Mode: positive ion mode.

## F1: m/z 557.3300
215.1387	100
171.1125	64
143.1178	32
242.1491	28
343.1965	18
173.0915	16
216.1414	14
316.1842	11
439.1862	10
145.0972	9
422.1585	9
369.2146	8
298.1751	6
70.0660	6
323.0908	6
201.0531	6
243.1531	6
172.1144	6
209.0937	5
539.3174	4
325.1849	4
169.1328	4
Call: Tentative composition C25H45N6O8+. Confidence 0.52. Retention time: 173 s.
Fragment ions: 70.0660: C4H8N+; 143.1178: C7H15N2O+; 145.0972: C6H13N2O2+; 169.1328: C9H17N2O+; 171.1125: C8H15N2O2+; 173.0915: C7H13N2O3+; 209.0937: C10H13N2O3+; 215.1387: C10H19N2O3+; 242.1491: C11H20N3O3+; 539.3174: C25H43N6O7+ (H2O lost)
Structure candidates for C25H44N6O8 [M+H]+, most likely first: 0.15 CCC(C)C(NC(=O)C(NC(=O)CNC(=O)C(N)CC(C)C)C(C)O)C(=O)N1CCCC1C(=O)NCC(=O)O; 0.85 other

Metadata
Sample origin: Mus musculus
Acquired on: maXis
Preparation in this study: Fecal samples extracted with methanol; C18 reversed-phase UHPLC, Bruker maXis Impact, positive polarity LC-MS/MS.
Run details: method: C18 RP-UHPLC, positive mode, maXis Impact; extract: methanol; material: feces
Project: SEED Mouse Fecal
Keywords: mouse, fecal, SEED
